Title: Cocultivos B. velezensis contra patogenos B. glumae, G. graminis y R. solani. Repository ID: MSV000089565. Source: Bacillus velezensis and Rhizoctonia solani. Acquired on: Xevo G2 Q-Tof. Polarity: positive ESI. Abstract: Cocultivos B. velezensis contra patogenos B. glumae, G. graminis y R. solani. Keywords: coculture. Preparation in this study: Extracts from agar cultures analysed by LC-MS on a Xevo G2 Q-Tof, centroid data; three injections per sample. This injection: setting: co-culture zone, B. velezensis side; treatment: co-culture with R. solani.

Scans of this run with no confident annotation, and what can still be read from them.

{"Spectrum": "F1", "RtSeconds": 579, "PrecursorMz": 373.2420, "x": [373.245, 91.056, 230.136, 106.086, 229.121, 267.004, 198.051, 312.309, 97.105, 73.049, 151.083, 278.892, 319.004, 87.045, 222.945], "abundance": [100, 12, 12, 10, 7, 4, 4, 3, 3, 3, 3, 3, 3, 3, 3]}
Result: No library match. No confident formula. Fragments with one fitting formula: 106.086 C4H12NO2+, 87.045 C4H7O2+.

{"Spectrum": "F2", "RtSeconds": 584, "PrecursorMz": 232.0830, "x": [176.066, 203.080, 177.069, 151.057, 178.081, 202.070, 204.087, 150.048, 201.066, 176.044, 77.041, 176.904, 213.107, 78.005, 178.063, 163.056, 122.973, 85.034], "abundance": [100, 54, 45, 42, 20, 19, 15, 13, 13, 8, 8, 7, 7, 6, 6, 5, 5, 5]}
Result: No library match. No confident formula. Mass differences fit CO to 204.087.

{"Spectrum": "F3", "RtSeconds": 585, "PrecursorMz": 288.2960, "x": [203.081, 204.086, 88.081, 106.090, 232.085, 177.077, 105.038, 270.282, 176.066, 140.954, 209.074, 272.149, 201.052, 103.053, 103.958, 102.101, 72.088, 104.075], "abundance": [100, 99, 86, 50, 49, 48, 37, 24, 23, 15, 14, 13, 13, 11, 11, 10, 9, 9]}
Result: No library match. No confident formula.

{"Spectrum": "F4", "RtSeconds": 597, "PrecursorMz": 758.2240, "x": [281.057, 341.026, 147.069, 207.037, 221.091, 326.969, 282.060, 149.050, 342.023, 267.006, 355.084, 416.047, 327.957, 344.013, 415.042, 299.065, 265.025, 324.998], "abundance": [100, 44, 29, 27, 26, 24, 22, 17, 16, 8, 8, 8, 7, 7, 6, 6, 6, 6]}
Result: Reads as siloxane background ion.

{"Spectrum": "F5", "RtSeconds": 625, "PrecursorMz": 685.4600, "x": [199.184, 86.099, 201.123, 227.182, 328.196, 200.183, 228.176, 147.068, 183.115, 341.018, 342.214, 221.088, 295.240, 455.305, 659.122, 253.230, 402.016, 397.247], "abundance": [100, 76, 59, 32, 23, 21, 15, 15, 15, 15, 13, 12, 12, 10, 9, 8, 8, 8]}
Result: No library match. No confident formula. Fragments with one fitting formula: 147.068 C7H7N4+.

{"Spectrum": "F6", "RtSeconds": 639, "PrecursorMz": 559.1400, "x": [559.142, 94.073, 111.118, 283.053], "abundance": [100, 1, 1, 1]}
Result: Tentative composition C32H24NaO8+.

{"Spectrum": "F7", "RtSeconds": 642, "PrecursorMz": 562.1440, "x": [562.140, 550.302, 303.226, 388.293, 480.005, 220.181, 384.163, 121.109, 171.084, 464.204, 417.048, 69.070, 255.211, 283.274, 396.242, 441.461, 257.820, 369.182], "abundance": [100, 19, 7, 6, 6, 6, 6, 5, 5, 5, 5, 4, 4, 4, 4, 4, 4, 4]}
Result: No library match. No confident formula. Fragments with one fitting formula: 69.070 C5H9+.

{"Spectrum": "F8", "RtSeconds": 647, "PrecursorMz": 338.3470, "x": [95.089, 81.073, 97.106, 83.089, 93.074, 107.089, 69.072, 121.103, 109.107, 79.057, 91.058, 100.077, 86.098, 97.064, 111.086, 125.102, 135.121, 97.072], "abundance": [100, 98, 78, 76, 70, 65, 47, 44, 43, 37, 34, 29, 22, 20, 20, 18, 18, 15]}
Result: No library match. No confident formula. Fragments with one fitting formula: 121.103 C9H13+, 86.098 C5H12N+. Often a marker: 86.098 (leucine or isoleucine immonium); isomers are possible.

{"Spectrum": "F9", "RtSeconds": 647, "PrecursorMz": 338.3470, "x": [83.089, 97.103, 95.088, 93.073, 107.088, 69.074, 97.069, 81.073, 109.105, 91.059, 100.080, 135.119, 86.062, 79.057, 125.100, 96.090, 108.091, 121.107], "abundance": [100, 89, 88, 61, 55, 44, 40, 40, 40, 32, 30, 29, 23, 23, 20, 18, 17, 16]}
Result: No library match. No confident formula.

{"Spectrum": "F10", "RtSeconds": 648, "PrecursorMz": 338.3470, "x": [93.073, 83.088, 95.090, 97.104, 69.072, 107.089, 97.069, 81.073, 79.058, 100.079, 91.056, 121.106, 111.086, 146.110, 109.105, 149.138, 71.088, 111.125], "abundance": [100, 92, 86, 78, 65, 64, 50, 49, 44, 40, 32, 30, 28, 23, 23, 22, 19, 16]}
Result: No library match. No confident formula.

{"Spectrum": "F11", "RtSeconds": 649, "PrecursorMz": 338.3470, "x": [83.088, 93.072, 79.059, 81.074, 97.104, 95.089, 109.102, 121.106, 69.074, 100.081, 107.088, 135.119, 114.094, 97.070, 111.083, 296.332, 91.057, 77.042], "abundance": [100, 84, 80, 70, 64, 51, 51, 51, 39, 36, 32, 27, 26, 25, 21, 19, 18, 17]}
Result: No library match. No confident formula. Fragments with one fitting formula: 109.102 C8H13+.

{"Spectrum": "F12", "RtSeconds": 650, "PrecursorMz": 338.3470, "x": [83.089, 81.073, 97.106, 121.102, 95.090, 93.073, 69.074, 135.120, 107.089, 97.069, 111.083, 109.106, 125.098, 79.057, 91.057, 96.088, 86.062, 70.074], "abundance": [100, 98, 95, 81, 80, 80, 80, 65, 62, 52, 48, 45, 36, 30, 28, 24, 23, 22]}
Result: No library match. No confident formula. Fragments with one fitting formula: 121.102 C9H13+.

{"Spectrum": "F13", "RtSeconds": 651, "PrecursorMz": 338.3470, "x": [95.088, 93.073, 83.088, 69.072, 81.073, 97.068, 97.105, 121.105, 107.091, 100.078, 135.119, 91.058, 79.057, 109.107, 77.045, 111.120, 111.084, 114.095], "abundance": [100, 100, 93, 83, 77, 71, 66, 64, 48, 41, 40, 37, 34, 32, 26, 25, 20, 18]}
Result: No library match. No confident formula.

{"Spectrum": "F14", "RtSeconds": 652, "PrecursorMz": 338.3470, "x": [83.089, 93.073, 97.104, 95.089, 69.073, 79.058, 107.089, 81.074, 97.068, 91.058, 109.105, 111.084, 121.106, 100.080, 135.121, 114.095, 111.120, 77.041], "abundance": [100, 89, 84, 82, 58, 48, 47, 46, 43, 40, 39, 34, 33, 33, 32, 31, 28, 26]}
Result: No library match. No confident formula.

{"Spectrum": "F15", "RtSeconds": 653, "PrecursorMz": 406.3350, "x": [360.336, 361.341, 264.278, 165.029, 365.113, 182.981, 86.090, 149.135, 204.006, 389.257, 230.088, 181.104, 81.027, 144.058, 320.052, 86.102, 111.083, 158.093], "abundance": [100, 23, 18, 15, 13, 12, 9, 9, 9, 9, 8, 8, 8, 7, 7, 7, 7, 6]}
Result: Tentative composition C25H44NO3+.
